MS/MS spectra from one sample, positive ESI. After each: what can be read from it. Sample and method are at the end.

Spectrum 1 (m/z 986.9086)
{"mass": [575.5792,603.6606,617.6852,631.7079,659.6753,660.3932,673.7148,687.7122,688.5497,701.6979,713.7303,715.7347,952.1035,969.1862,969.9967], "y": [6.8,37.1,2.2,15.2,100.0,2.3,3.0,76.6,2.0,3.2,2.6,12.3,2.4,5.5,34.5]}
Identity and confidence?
Best ion formula, uncertain: C63H120NO6+. It comes off at 30.4 min.

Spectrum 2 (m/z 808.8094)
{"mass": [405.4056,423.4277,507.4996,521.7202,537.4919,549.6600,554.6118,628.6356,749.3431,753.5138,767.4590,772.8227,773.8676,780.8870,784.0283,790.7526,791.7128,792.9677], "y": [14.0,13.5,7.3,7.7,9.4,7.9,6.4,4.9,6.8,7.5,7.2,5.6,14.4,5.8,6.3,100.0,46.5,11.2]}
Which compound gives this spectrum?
Best ion formula, uncertain: C52H106NO4+. This scan alone may not settle the call. It comes off at 30.3 min.

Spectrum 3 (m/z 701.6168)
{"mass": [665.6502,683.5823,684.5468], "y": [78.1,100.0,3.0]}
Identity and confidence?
Best ion formula, uncertain: C44H81N2O4+. (p = 0.56). It comes off at 30.4 min.
Peaks:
683.5823 C44H77NO4+•

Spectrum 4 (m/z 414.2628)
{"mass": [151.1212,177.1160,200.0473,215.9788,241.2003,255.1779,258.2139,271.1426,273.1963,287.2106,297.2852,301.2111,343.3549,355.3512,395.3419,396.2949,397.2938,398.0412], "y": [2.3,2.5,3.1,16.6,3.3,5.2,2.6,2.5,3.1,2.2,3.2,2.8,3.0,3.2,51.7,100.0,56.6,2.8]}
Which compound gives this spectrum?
Ion formula C25H36NO4+; adduct and structure open. This scan alone may not settle the call. Much of the strong signal is not assigned to this ion. It comes off at 30.5 min.

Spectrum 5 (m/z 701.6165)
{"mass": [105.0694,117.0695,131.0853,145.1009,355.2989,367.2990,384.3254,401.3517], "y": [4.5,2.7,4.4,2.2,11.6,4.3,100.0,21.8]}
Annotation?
Tentatively CCCCCCC(O)CCCCCCCCCCC(=O)NCc1cccc(CNC(=O)CCCCCCCCCCC(O)CCCCCC)c1 or a related isomer (C44H80N2O4, [M+H]+). Class: Fatty Acyls. (p = 0.54). It comes off at 30.3 min.
Structure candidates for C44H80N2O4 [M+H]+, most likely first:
CCCCCCC(O)CCCCCCCCCCC(=O)NCc1cccc(CNC(=O)CCCCCCCCCCC(O)CCCCCC)c1 0.54
something else 0.46
Peaks:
401.3517 C26H45N2O+
384.3254 C26H42NO+
367.2990 C26H39O+
355.2989 C25H39O+
131.0853 C10H11+
105.0694 C8H9+

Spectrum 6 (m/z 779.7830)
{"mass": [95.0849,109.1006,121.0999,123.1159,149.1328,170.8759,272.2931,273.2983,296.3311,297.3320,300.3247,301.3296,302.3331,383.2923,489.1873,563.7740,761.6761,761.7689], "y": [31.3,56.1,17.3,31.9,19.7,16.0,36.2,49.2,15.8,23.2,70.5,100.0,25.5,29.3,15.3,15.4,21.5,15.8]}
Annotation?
Best ion formula, uncertain: C51H103O4+. It comes off at 30.5 min.

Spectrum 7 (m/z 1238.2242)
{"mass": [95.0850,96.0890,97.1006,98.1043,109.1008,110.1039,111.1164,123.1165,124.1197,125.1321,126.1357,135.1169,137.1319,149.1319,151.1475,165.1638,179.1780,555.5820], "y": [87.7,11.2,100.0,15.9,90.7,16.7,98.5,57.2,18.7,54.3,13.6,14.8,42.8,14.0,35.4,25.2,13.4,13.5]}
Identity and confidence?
Low-mass fragments fit 165.1638 C12H21+, 151.1475 C11H19+, 149.1319 C11H17+, 137.1319 C10H17+, 135.1169 C10H15+, 125.1321 C9H17+, 123.1165 C9H15+, 111.1164 C8H15+, 109.1008 C8H13+, 97.1006 C7H13+, 95.0850 C7H11+. Formula: undetermined. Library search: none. It comes off at 30.5 min.

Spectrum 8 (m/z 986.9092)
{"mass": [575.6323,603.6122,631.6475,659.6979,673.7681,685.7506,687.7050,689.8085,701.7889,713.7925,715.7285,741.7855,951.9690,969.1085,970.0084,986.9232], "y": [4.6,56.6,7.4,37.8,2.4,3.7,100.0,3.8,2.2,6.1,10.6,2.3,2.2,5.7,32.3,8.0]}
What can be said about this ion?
Best ion formula, uncertain: C63H120NO6+. It comes off at 30.5 min.

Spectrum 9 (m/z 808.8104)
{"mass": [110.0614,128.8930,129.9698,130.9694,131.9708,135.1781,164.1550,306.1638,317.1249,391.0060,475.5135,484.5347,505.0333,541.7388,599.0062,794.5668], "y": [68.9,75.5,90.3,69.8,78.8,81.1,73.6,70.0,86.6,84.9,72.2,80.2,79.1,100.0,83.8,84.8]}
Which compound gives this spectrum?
Best ion formula, uncertain: C52H106NO4+. This scan alone may not settle the call. It comes off at 30.4 min.

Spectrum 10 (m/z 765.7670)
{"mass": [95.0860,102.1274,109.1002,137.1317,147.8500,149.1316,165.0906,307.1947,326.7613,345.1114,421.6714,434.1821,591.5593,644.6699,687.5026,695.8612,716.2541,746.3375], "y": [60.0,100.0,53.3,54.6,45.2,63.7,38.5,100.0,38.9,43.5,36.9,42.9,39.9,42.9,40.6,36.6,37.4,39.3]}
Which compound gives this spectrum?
Best ion formula, uncertain: C50H101O4+. This scan alone may not settle the call. It comes off at 30.3 min.

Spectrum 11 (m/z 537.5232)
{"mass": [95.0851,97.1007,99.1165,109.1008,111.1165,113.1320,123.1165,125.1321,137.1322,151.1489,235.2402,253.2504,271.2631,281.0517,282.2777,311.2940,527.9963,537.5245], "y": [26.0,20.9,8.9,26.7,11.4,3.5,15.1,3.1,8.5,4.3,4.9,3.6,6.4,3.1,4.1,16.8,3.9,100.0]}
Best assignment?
Ranked ion formulas (unconfirmed): C35H69O3+ (score 0.79, explains 72%). The first would be C35H68O3 as [M+H]+. Under C35H69O3+: fragments: 311.2940 C20H39O2+, 271.2631 C17H35O2+, 137.1322 C10H17+, 125.1321 C9H17+, 123.1165 C9H15+, 113.1320 C8H17+, 111.1165 C8H15+, 109.1008 C8H13+, 99.1165 C7H15+, 97.1007 C7H13+, 95.0851 C7H11+. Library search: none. It comes off at 30.4 min.

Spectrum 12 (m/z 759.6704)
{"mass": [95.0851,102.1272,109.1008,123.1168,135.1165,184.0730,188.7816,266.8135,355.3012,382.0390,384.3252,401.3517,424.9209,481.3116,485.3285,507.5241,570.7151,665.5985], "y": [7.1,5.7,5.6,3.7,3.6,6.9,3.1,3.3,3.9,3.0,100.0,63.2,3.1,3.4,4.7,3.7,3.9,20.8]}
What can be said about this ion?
Low-mass fragments fit 109.1008 C8H13+, 102.1272 C6H16N+, 95.0851 C7H11+. Ranked ion formulas (unconfirmed): C44H92N2O5P+ (score 0.11, explains 71%). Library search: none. It comes off at 30.5 min.

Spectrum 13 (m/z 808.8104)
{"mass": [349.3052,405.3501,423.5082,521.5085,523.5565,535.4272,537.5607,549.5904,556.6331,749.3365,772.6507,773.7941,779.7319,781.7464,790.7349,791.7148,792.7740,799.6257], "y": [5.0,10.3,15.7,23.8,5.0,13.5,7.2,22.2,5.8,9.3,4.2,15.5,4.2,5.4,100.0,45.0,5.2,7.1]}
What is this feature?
Best ion formula, uncertain: C52H106NO4+. This scan alone may not settle the call. It comes off at 30.4 min.

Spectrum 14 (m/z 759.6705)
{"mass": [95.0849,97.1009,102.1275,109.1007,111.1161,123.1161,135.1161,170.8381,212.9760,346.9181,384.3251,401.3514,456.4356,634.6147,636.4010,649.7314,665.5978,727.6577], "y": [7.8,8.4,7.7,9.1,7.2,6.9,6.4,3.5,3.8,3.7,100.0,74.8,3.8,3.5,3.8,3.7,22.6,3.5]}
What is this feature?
Low-mass fragments fit 135.1161 C10H15+, 123.1161 C9H15+, 111.1161 C8H15+, 109.1007 C8H13+, 102.1275 C6H16N+, 97.1009 C7H13+, 95.0849 C7H11+. Ranked ion formulas (unconfirmed): C44H92N2O5P+ (score 0.10, explains 78%). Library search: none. It comes off at 30.3 min.

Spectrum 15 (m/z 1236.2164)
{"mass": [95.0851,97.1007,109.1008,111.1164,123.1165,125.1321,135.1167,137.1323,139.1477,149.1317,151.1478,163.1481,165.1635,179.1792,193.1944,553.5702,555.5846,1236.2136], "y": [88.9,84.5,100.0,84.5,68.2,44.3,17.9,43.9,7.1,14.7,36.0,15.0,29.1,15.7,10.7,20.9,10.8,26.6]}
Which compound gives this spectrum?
Low-mass fragments fit 165.1635 C12H21+, 163.1481 C12H19+, 151.1478 C11H19+, 149.1317 C11H17+, 139.1477 C10H19+, 137.1323 C10H17+, 135.1167 C10H15+, 125.1321 C9H17+, 123.1165 C9H15+, 111.1164 C8H15+, 109.1008 C8H13+, 97.1007 C7H13+, 95.0851 C7H11+. Formula: undetermined. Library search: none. It comes off at 30.5 min.

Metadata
Source given for the study: soil microbial community
Acquired on: LTQ Orbitrap Velos Pro
Study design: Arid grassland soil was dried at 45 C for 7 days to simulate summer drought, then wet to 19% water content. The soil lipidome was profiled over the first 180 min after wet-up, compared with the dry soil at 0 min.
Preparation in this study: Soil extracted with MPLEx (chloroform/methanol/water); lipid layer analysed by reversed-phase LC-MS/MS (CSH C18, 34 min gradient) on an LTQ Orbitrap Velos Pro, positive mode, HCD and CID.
Run details: time: 10 min after wet-up; material: arid grassland soil; method: LC-MS/MS positive mode, reversed-phase lipidomics; treatment: rewetting with water to 19% gravimetric water
Data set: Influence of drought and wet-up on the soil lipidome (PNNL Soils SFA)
